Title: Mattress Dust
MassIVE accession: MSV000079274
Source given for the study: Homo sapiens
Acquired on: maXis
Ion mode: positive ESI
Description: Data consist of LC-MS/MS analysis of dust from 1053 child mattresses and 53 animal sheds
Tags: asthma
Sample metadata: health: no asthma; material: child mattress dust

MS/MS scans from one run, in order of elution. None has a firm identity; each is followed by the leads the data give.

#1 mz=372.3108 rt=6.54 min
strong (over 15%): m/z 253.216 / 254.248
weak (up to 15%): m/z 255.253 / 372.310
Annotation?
Tentative composition C21H42NO4+.
Ranked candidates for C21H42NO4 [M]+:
  CCCCCCCCCCCC(CC(=O)OCC[N+](C)(C)C)OC(C)=O (in silico) (11%)
  other (89%)
Fragment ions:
  253.216 C16H29O2+
  254.248 C16H32NO+
  372.310 precursor

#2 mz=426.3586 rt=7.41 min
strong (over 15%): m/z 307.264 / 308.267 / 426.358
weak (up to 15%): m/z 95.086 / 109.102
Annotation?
Tentative formulas, best first: C25H48NO4+ (91% of fragment height). If right, neutral C25H47NO4, [M+H]+. Under C25H48NO4+: fragment formulas: 307.264 C20H35O2+, 109.102 C8H13+, 95.086 C7H11+.

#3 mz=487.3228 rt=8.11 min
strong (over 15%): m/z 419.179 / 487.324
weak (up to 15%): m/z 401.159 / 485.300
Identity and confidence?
Ion formula C24H48NaO8+; adduct and structure open. This ion alone may not settle the call.

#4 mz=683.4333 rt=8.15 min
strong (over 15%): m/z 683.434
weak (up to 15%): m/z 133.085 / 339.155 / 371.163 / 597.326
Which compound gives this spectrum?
Tentatively Dereplicator Identification - 26-deoxylaidlomycin, CCC(=O)OC(C(C)C(=O)O)C(C)C1OC2(CCC(C)(C3CCC(C)(C4OC(C5OC(C)(O)C(C)CC5C)CC4C)O3)O2)CC(O)C1C (C37H62O11, [M+H]+). A better scan would help confirm this.
Ranked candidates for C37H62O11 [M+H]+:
  Dereplicator Identification - 26-deoxylaidlomycin, CCC(=O)OC(C(C)C(=O)O)C(C)C1OC2(CCC(C)(C3CCC(C)(C4OC(C5OC(C)(O)C(C)CC5C)CC4C)O3)O2)CC(O)C1C (58%)
  CCC(=O)OC(C(C)C(=O)O)C(C)C1OC2(CCC1C)CCC(C)(C1CCC(C)(C3OC(C4OC(O)(CO)C(C)CC4C)CC3C)O1)O2 (in silico) (3%)
  other (39%)
Fragment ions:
  371.163 C25H23O3+
  597.326 C31H49O11+ loss of C6H14
  683.434 precursor

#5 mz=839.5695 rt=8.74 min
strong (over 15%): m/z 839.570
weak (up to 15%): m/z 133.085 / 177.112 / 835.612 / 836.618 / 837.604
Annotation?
Tentative composition C41H84NaO15+. A better scan would help confirm this.

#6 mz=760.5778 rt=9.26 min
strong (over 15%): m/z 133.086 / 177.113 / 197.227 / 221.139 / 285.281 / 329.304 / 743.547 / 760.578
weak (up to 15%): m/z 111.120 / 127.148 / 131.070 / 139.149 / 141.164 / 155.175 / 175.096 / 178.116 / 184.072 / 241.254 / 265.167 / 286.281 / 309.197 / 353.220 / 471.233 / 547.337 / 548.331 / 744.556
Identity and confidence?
[M+NH4]+ of C38H78O13; a weak lead is CCCCCCCCCCCCCCOCCOCCOCCOCCOCCOCCOCCOCCOCCOCCOCCOCCO or something close to it.
Ranked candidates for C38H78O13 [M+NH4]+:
  CCCCCCCCCCCCCCOCCOCCOCCOCCOCCOCCOCCOCCOCCOCCOCCOCCO (38%)
  other (62%)
Fragment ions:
  127.148 C9H19+
  131.070 C6H11O3+
  139.149 C10H19+
  141.164 C10H21+
  175.096 C8H15O4+
  197.227 C14H29+
  221.139 C10H21O5+
  241.254 C16H33O+
  285.281 C18H37O2+
  329.304 C20H41O3+
  547.337 C24H51O13+
  548.331 C23H50NO13+
  743.547 C38H79O13+ loss of NH3
  760.578 precursor

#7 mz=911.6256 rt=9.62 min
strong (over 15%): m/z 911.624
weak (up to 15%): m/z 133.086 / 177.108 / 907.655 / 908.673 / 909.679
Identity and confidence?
Ion formula C45H92NaO16+; adduct and structure open. This ion alone may not settle the call.

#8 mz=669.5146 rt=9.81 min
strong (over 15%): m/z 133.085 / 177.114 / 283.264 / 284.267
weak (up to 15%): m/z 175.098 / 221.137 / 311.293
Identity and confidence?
Tentative composition C35H73O11+. This ion alone may not settle the call.
Fragment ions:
  175.098 C8H15O4+
  221.137 C10H21O5+
  283.264 C18H35O2+
  311.293 C20H39O2+

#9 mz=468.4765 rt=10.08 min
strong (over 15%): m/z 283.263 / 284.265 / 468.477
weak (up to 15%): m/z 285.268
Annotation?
C30H62NO2+; most likely C30H62NO2 as [M]+. No structure assigned. Class: Fatty Acyls.
Ranked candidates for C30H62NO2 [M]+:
  CCCCCCCCCCCCCCCC(=O)OCC[N+](C)(C)CCCCCCCCCC (in silico) (12%)
  tributyl(2-hexadecanoyloxyethyl)azanium, CCCCCCCCCCCCCCCC(=O)OCC[N+](CCCC)(CCCC)CCCC (11%)
  other (77%)
Fragment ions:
  283.263 C18H35O2+
  468.477 precursor

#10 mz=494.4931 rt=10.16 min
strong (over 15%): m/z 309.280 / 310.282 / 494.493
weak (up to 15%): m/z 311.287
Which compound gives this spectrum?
C32H64NO2+; most likely C32H64NO2 as [M]+. No structure assigned.
Ranked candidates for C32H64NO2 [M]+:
  CCCCCCCCC=CCCCCCCCC(=O)OCC[N+](C)(C)CCCCCCCCCC (in silico) (14%)
  other (86%)
Fragment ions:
  309.280 C20H37O2+
  494.493 precursor

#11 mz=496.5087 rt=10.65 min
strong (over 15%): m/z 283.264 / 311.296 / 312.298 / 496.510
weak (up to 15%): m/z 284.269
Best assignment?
Tentative formulas, best first: C32H66NO2+ (75% of fragment height). If right, neutral C32H65NO2, [M+H]+. Under C32H66NO2+: main product ions: 311.296 C20H39O2+, 283.264 C18H35O2+.

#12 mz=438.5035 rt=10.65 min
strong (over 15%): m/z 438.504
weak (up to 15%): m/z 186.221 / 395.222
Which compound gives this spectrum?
Tentative composition C30H64N+. A better scan would help confirm this.

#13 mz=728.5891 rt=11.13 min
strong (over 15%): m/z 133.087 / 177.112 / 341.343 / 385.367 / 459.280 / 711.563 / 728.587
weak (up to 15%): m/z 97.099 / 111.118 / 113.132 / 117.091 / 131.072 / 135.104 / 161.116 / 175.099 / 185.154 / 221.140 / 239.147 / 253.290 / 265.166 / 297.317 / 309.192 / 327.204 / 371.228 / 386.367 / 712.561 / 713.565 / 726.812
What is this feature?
[M+NH4]+ of C38H78O11; a weak lead is CCCCCCCCCCCCCCCCCCOCCOCCOCCOCCOCCOCCOCCOCCOCCOCCO or something close to it.
Ranked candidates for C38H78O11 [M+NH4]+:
  CCCCCCCCCCCCCCCCCCOCCOCCOCCOCCOCCOCCOCCOCCOCCOCCO (55%)
  other (45%)
Fragment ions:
  97.099 C7H13+
  111.118 C8H15+
  113.132 C8H17+
  117.091 C6H13O2+
  131.072 C6H11O3+
  161.116 C8H17O3+
  185.154 C11H21O2+
  239.147 C10H23O6+
  253.290 C18H37+
  265.166 C12H25O6+
  297.317 C20H41O+
  309.192 C14H29O7+
  341.343 C22H45O2+
  371.228 C16H35O9+
  385.367 C24H49O3+
  386.367 C23H48NO3+
  459.280 C20H43O11+
  711.563 C38H79O11+ loss of NH3
  712.561 C37H78NO11+ loss of CH4
  728.587 precursor

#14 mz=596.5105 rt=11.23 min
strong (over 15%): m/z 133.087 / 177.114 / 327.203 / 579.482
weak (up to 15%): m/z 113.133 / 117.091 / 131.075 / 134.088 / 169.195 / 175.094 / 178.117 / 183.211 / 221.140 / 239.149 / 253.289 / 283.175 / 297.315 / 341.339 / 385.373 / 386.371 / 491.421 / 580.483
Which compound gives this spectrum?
[M+NH4]+ of C32H66O8; a weak lead is CCCCCCCCCCCCCCCCCCOCCOCCOCCOCCOCCOCCOCCO or something close to it. Class: Organooxygen compounds.
Ranked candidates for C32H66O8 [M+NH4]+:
  CCCCCCCCCCCCCCCCCCOCCOCCOCCOCCOCCOCCOCCO (51%)
  other (49%)
Fragment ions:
  113.133 C8H17+
  117.091 C6H13O2+
  169.195 C12H25+
  175.094 C8H15O4+
  183.211 C13H27+
  239.149 C10H23O6+
  253.289 C18H37+
  283.175 C12H27O7+
  297.315 C20H41O+
  327.203 C14H31O8+
  579.482 C32H67O8+ loss of NH3
  580.483 C31H66NO8+ loss of CH4

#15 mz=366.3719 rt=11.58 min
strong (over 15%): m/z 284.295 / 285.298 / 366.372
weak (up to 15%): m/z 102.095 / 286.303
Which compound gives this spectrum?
[M+H]+ of C24H47NO; a weak lead is N-cyclohexyloctadecanamide, CCCCCCCCCCCCCCCCCC(=O)NC1CCCCC1 or something close to it.
Ranked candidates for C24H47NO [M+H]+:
  N-cyclohexyloctadecanamide, CCCCCCCCCCCCCCCCCC(=O)NC1CCCCC1 (66%)
  other (34%)
Fragment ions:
  284.295 C18H38NO+ loss of C6H10
  366.372 precursor

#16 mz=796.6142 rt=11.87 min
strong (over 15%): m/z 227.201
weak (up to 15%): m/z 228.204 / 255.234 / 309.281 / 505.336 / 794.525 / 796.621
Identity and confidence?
[M+NH4]+ of C42H82O12; a weak lead is CCCCCCCCCCCC(=O)OCCOCCOCCOCCOCCOCCOCCOCCOCCOC(=O)CCCCCCCCCCC or something close to it.
Ranked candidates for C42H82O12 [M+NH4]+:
  CCCCCCCCCCCC(=O)OCCOCCOCCOCCOCCOCCOCCOCCOCCOC(=O)CCCCCCCCCCC (57%)
  CCCCCCCCCCCCCC(=O)OCCOCCOCCOCCOCCOCCOCCOCCOCCOC(=O)CCCCCCCCC (in silico) (3%)
  other (40%)
Fragment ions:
  227.201 C14H27O2+
  255.234 C16H31O2+
  309.281 C20H37O2+
  796.621 precursor

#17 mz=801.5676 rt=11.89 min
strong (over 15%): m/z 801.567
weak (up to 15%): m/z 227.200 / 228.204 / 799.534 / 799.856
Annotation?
Tentative composition C42H82NaO12+. This ion alone may not settle the call.

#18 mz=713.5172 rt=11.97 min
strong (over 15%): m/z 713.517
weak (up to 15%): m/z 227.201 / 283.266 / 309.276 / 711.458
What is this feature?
C38H74NaO10+; most likely C38H74O10 as [M+Na]+. No structure assigned. This ion alone may not settle the call.
Fragment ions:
  227.201 C14H27O2+
  283.266 C18H35O2+
  713.517 precursor
